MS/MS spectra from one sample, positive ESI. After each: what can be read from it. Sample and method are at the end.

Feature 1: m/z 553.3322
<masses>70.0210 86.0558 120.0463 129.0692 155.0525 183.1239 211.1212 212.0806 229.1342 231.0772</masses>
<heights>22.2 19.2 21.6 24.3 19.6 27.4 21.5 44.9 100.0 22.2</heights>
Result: Low-mass fragments fit 129.0692 C10H9+. Elutes at 2.8 min.

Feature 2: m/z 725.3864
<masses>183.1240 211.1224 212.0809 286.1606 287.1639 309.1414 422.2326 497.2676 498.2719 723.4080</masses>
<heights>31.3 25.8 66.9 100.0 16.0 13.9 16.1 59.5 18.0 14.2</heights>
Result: No confident match or formula. Elutes at 2.9 min.

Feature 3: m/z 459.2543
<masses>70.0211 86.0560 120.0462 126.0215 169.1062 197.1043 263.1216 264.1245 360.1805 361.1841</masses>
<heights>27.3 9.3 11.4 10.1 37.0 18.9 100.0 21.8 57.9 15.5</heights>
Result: No annotation. Elutes at 2.9 min.

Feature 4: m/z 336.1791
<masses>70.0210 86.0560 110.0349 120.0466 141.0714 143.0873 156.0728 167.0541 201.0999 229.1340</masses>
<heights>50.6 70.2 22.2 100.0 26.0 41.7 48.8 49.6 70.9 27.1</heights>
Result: Low-mass fragments fit 110.0349 C4H4N3O+. Elutes at 2.9 min.

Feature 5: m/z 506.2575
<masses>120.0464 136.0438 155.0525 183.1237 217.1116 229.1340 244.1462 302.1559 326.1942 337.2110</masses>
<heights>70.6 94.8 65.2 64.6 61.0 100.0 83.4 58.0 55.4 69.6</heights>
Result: Losses from the precursor: C6H12O6 to 326.1942. Elutes at 2.9 min.

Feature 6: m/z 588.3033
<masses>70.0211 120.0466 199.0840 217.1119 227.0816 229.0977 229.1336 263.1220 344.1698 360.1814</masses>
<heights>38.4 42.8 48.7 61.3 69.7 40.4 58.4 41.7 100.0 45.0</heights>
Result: Unknown. Elutes at 2.9 min.

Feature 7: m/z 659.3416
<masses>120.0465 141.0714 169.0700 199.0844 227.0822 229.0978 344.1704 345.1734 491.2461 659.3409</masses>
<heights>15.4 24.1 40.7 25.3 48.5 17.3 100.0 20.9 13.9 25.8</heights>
<annotation>"" "" "C5H13O6+" "" "C13H11N2O2+" "C13H13N2O2+" "" "" "C19H35N6O9+" "precursor"</annotation>
Result: Best ion formula, uncertain: C32H47N6O9+. This spectrum alone may not be enough to confirm it. Elutes at 3.0 min.
Candidates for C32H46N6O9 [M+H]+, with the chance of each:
- CC(N)C(=O)N1CCCC1C(=O)NC(Cc1ccccc1)C(=O)N1CCCC1C(=O)NC(CCC(=O)O)C(=O)NC(C(=O)O)C(C)C (in silico) 17%
- none of these 83%

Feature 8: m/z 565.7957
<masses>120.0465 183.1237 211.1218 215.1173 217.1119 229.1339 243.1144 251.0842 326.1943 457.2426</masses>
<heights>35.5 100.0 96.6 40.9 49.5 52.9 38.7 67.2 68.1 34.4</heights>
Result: No annotation. Elutes at 3.0 min.

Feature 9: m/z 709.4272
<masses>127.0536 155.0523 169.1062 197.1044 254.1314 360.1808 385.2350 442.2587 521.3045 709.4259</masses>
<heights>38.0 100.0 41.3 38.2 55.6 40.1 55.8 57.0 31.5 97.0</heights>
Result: Low-mass fragments fit 127.0536 C10H7+. Elutes at 3.1 min.

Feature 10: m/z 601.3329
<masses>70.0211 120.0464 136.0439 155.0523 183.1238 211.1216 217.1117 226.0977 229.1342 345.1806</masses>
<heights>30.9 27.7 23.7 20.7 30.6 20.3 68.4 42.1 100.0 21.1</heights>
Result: No confident match or formula. Elutes at 3.1 min.

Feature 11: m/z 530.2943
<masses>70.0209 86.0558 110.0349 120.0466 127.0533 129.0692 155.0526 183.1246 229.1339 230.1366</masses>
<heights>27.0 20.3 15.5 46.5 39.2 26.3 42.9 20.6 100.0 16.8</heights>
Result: Low-mass fragments fit 129.0692 C10H9+, 110.0349 C4H4N3O+. Elutes at 3.2 min.

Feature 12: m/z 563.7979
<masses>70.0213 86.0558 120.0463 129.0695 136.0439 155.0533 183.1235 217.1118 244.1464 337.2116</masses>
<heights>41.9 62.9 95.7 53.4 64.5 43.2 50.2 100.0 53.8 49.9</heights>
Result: Low-mass fragments fit 129.0695 C10H9+. Elutes at 3.2 min.

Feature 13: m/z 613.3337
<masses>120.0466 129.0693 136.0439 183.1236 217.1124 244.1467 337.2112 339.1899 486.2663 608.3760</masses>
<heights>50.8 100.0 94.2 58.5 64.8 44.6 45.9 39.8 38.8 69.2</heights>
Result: Low-mass fragments fit 129.0693 C10H9+. Elutes at 3.3 min.

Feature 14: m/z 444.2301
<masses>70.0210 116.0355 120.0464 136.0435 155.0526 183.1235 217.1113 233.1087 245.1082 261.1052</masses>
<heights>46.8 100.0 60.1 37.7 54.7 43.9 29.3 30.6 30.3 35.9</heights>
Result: No annotation. Elutes at 3.3 min.

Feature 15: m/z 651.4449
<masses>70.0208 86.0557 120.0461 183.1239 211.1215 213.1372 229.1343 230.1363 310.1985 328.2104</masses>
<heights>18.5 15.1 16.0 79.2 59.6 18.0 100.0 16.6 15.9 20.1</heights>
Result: No confident match or formula. Elutes at 3.5 min.

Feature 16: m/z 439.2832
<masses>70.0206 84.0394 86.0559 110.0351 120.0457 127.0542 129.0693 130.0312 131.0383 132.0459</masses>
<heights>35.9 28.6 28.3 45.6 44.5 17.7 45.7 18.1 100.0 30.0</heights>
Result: Low-mass fragments fit 129.0693 C10H9+, 127.0542 C10H7+. Elutes at 3.8 min.

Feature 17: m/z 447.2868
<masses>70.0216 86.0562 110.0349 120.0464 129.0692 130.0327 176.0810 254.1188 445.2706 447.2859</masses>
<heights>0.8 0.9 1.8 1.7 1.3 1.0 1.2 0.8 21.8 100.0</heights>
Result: Low-mass fragments fit 129.0692 C10H9+, 110.0349 C4H4N3O+. Elutes at 3.8 min.

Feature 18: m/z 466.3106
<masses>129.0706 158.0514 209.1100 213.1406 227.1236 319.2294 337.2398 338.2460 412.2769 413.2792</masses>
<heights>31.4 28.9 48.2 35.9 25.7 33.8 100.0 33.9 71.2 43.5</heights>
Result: Losses from the precursor: 3 H2O to 412.2769. Low-mass fragments fit 129.0706 C10H9+. Elutes at 3.8 min.

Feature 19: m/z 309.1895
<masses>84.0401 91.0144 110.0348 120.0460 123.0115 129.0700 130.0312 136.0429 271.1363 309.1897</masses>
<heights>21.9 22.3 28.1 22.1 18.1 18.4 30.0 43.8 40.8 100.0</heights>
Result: Unassigned. Elutes at 3.9 min.

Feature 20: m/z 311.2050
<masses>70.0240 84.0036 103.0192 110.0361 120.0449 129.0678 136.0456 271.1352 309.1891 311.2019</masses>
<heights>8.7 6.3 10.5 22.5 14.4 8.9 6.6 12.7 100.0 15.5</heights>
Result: Tentative formulas, best first: C18H31O2S+, score 0.14. Elutes at 3.9 min.

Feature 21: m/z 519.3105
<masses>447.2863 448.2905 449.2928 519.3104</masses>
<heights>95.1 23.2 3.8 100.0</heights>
<annotation>"C28H40NaO3+ loss of C3H4O2" "" "" "precursor"</annotation>
Result: Best ion formula, uncertain: C31H44NaO5+. A better scan would help confirm this. Elutes at 4.0 min.

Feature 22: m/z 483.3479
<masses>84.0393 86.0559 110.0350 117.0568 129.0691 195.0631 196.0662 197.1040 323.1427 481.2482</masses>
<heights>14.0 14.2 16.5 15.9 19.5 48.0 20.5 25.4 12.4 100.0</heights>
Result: Best ion formula, uncertain: C31H47O4+. A better scan would help confirm this. Much of the strong signal is not assigned to this ion. Elutes at 4.0 min.

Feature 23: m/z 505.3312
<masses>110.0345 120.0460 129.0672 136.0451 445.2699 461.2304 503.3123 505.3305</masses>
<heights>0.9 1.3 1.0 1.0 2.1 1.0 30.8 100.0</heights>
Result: Best ion formula, uncertain: C31H46NaO4+. Another ion of the same compound would help confirm this. Elutes at 4.0 min.

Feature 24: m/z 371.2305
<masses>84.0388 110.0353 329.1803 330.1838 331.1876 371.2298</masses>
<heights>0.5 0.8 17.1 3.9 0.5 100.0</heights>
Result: Tentative formulas, best first: C17H31N4O5+, score 0.11. Elutes at 4.2 min.

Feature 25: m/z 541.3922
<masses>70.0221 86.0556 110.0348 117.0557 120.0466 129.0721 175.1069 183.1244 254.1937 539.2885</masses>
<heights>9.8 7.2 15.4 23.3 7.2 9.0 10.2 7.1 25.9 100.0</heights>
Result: Low-mass fragments fit 110.0348 C4H4N3O+. Elutes at 4.2 min.

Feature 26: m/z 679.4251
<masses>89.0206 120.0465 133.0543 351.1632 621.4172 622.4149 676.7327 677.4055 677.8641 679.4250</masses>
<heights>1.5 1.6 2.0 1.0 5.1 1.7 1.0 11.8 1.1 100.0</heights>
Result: No annotation. Elutes at 4.5 min.

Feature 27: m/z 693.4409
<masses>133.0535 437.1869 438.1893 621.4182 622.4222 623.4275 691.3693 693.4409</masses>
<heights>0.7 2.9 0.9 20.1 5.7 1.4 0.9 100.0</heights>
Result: Likely CCCCCCCCCCOCCOCCOCCOCCOCCOCCOCCOCCOCCOCCOCCC(=O)O or a close isomer (C33H66O13, [M+Na]+). Elutes at 4.6 min.

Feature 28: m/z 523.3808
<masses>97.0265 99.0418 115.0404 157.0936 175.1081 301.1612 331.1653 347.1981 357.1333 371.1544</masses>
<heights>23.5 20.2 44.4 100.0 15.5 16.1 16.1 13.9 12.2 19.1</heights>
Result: No confident match or formula. Elutes at 4.9 min.

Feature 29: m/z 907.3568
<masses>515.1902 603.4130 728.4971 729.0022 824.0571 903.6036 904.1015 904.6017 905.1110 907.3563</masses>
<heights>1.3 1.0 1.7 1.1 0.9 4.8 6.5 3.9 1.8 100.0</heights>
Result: Best ion formula, uncertain: C42H60NaO20+. A better scan would help confirm this. Elutes at 6.6 min.

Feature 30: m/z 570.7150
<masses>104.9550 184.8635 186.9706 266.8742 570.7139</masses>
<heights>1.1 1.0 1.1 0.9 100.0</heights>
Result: Likely inorganic or metal-containing ion. Elutes at 7.2 min.

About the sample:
Species: Paenibacillus
MS platform: impact HD
Time: 96 h
Material: bacterial culture extract
Treatment: no additive
Medium: Nutrient Broth
Study: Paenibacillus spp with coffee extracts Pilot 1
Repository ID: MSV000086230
